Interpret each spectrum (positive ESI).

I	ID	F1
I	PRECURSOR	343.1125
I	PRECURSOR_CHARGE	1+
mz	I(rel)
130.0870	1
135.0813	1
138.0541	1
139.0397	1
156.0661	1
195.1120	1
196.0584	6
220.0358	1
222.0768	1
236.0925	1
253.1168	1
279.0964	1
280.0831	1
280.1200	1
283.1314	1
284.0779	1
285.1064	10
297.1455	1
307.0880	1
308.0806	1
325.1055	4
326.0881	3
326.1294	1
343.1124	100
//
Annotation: Ion C12H20N2NaO8+, likely [M+Na]+ of C12H20N2O8; structure open. Class: Carboxylic acids and derivatives. Another ion of the same compound would help confirm this. (p = 0.80). RT = 1.5 min.
Peak assignments: m/z 343.1124 C12H20N2NaO8+ precursor | m/z 285.1064 C10H18N2NaO6+ loss of C2H2O2 | m/z 284.0779 C12H14NO7+ loss of H6NNaO | m/z 279.0964 C11H16N2NaO5+ loss of CH2O2 + H2O | m/z 253.1168 C10H18N2NaO4+ loss of C2H2O4 | m/z 222.0768 C11H12NO4+ | m/z 196.0584 C7H11NNaO4+ | m/z 156.0661 C7H10NO3+ | m/z 139.0397 C7H7O3+ | m/z 135.0813 C9H11O+ | m/z 130.0870 C6H12NO2+

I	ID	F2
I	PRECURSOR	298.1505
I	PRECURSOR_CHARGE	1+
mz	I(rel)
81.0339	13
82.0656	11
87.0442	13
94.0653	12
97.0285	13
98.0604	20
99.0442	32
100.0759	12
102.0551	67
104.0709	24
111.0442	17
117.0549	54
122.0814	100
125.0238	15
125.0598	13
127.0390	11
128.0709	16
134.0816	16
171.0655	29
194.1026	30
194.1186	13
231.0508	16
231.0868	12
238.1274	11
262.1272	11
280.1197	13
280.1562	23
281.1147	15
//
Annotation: Tentative composition C11H24NO8+. Another ion of the same compound would help confirm this. (p = 0.68). RT = 0.6 min.
Peak assignments: m/z 231.0868 C10H15O6+ loss of CH9NO2 | m/z 194.1026 C7H16NO5+ | m/z 171.0655 C8H11O4+ | m/z 134.0816 C5H12NO3+ | m/z 128.0709 C6H10NO2+ | m/z 127.0390 C6H7O3+ | m/z 125.0598 C7H9O2+ | m/z 125.0238 C6H5O3+ | m/z 122.0814 C4H12NO3+ | m/z 117.0549 C5H9O3+ | m/z 111.0442 C6H7O2+ | m/z 104.0709 C4H10NO2+ | m/z 102.0551 C4H8NO2+ | m/z 100.0759 C5H10NO+ | m/z 99.0442 C5H7O2+ | m/z 98.0604 C5H8NO+ | m/z 97.0285 C5H5O2+ | m/z 94.0653 C6H8N+ | m/z 87.0442 C4H7O2+ | m/z 82.0656 C5H8N+ | m/z 81.0339 C5H5O+

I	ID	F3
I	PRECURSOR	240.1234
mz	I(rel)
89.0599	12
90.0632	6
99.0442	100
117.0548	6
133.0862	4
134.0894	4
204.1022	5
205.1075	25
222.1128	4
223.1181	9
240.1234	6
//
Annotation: Tentative composition C12H18NO4+. (p = 0.84). RT = 2.5 min.
Peak assignments: m/z 240.1234 C12H18NO4+ precursor | m/z 222.1128 C12H16NO3+ loss of H2O | m/z 204.1022 C12H14NO2+ loss of 2 H2O | m/z 117.0548 C5H9O3+ | m/z 99.0442 C5H7O2+ | m/z 89.0599 C4H9O2+

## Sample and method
Source given for the study: environmental samples
Mass spectrometer: Q Exactive
Setting: coral reef, Moorea
Material: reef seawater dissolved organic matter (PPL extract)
Extract: solid-phase extraction (PPL)
Study: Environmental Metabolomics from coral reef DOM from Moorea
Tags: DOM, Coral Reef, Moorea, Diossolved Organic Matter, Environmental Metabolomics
